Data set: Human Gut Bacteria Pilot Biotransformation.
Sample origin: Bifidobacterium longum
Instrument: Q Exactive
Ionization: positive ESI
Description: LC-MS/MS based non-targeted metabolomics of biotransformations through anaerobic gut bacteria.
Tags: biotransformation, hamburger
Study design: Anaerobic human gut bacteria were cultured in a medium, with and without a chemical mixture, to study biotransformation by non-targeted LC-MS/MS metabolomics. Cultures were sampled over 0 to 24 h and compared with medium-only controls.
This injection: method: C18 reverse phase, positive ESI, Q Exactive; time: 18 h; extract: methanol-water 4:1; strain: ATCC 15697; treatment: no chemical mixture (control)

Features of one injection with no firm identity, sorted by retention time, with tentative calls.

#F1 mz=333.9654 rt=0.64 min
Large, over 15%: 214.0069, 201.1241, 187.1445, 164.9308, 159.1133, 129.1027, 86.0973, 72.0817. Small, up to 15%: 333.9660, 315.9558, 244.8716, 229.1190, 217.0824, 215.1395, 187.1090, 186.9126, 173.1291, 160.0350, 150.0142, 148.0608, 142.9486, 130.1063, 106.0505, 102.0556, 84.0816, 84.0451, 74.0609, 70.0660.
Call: Fragments with one fitting formula: 129.1027 C6H13N2O+, 102.0556 C4H8NO2+, 84.0816 C5H10N+, 84.0451 C4H6NO+.

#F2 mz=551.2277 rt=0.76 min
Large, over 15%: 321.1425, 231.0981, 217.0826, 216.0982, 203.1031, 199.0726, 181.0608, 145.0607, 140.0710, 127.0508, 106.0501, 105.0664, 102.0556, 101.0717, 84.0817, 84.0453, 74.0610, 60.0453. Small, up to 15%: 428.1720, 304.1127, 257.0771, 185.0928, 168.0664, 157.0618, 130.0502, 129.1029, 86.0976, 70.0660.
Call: Fragments with one fitting formula: 157.0618 C6H9N2O3+, 140.0710 C7H10NO2+, 130.0502 C5H8NO3+, 127.0508 C5H7N2O2+, 106.0501 C3H8NO3+, 105.0664 C3H9N2O2+, 102.0556 C4H8NO2+, 101.0717 C4H9N2O+.

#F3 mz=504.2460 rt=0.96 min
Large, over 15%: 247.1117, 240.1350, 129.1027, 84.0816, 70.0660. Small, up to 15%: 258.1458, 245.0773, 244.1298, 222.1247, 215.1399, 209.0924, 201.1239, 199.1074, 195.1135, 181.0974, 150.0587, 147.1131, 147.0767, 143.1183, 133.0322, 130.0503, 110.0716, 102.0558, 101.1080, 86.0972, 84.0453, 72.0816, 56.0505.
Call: Fragments with one fitting formula: 147.0767 C5H11N2O3+, 129.1027 C6H13N2O+, 86.0972 C5H12N+.

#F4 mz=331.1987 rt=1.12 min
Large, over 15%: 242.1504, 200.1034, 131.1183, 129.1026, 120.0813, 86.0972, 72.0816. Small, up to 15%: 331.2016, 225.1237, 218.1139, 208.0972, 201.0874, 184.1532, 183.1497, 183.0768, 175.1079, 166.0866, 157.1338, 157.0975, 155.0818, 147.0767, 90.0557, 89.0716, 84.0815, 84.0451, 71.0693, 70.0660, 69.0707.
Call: Fragment formulas: 86.0972 C5H12N+, 72.0816 C4H10N+. Tentatively Leu-Gln-Ala, CC(C)CC(N)C(=O)NC(CCC(N)=O)C(=O)NC(C)C(=O)O or a related isomer (C14H26N4O5, [M+H]+). Estimated probability 0.50.

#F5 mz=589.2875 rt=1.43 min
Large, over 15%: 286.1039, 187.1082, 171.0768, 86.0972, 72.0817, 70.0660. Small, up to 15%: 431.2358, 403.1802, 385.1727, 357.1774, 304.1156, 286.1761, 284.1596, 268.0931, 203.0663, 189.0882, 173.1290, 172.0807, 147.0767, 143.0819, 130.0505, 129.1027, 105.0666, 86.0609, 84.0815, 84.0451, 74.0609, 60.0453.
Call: Fragments with one fitting formula: 171.0768 C7H11N2O3+, 147.0767 C5H11N2O3+, 143.0819 C6H11N2O2+, 129.1027 C6H13N2O+, 105.0666 C3H9N2O2+, 86.0972 C5H12N+, 84.0815 C5H10N+. Often a marker: 86.0972 (leucine or isoleucine immonium); isomers are possible.

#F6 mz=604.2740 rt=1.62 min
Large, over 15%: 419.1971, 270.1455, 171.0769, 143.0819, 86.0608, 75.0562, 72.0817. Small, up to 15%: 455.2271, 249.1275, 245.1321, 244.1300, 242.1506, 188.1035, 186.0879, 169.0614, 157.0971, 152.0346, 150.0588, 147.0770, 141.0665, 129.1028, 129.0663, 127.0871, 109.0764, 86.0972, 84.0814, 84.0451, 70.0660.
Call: Fragments with one fitting formula: 171.0769 C7H11N2O3+, 169.0614 C7H9N2O3+, 143.0819 C6H11N2O2+, 129.1028 C6H13N2O+, 129.0663 C5H9N2O2+, 86.0608 C4H8NO+.

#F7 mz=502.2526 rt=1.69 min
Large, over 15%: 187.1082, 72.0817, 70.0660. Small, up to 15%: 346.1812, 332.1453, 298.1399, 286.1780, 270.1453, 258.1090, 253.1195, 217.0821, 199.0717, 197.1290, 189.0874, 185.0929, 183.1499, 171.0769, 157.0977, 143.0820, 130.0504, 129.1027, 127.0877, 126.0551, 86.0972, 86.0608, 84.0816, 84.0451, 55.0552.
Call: Likely formula C21H35N5O9 ([M+H]+, ion C21H36N5O9+). Class: Carboxylic acids and derivatives. Estimated probability 0.90.

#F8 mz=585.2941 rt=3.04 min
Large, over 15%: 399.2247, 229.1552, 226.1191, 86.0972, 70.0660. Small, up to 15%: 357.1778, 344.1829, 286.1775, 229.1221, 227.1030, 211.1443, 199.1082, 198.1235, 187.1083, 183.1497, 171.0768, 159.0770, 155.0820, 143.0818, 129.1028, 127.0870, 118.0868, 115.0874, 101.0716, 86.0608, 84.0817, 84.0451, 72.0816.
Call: Fragments with one fitting formula: 171.0768 C7H11N2O3+, 155.0820 C7H11N2O2+, 129.1028 C6H13N2O+, 127.0870 C6H11N2O+, 101.0716 C4H9N2O+, 86.0972 C5H12N+, 86.0608 C4H8NO+, 84.0451 C4H6NO+. Often a marker: 86.0972 (leucine or isoleucine immonium); isomers are possible.

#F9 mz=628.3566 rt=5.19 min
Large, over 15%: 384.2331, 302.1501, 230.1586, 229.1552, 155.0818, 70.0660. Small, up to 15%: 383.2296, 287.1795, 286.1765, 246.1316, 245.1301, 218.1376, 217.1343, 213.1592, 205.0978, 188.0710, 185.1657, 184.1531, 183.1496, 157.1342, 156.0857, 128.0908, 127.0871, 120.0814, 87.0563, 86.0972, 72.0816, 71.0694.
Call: Tentative composition C32H47N6O7+. The selected precursor is its M+1 isotope peak. Estimated probability 0.51.

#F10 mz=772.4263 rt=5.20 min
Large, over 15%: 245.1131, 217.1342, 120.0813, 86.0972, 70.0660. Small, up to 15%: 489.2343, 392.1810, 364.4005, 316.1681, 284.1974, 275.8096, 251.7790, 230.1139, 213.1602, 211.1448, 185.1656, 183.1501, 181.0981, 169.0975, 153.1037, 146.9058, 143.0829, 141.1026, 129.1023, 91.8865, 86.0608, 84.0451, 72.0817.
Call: Fragments: 245.1131 C10H17N2O5+, 217.1342 C13H17N2O+, 185.1656 C10H21N2O+, 120.0813 C8H10N+, 86.0972 C5H12N+, 70.0660 C4H8N+. Likely formula C38H57N7O10 ([M+H]+, ion C38H58N7O10+). Class: Polypeptides. Estimated probability 0.89.
Ranked candidates for C38H57N7O10 [M+H]+: CC(C)CC(N)C(=O)NC(C(=O)NC(C)C(=O)N1CCCC1C(=O)NC(Cc1ccccc1)C(=O)N1CCCC1C(=O)NC(CCC(=O)O)C(=O)O)C(C)C (in silico) (13%); something else (87%)

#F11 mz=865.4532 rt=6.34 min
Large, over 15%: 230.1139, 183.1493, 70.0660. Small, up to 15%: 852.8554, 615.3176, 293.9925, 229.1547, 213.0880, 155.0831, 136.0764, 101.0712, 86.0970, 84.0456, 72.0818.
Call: Fragments with one fitting formula: 136.0764 C8H10NO+, 101.0712 C4H9N2O+, 86.0970 C5H12N+.

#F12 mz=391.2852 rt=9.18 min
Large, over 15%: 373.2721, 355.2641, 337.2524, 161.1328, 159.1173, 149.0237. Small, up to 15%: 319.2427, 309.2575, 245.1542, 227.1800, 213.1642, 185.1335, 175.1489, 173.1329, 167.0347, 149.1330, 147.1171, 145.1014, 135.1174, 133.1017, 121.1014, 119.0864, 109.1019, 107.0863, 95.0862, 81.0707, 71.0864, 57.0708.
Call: Precursor loses 2 H2O to 355.2641. Main product ions: 355.2641 C24H35O2+, 161.1328 C12H17+, 159.1173 C12H15+, 149.0237 C8H5O3+. [M+H]+ of C24H38O4; probably 12-Ketolithocholic acid, CC(CCC(=O)O)C1CCC2C3CCC4CC(O)CCC4(C)C3CC(=O)C12C or a near isomer. Class: Steroids and steroid derivatives. Estimated probability 0.75.
Ranked candidates for C24H38O4 [M+H]+: 12-Ketolithocholic acid, CC(CCC(=O)O)C1CCC2C3CCC4CC(O)CCC4(C)C3CC(=O)C12C (24%); 3beta-Hydroxy-11-oxo-5beta-cholan-24-oic Acid, CC(CCC(=O)O)C1CCC2C3CCC4CC(O)CCC4(C)C3C(=O)CC12C (12%); 3alpha,7beta-Dihydroxy-5beta-chol-22-en-24-oic Acid, CC(C=CC(=O)O)C1CCC2C3C(O)CC4CC(O)CCC4(C)C3CCC12C (6%); 7beta-Hydroxy-12-oxo-5beta-cholan-24-oic Acid, CC(CCC(=O)O)C1CCC2C3C(O)CC4CCCCC4(C)C3CC(=O)C12C (5%); something else (53%)
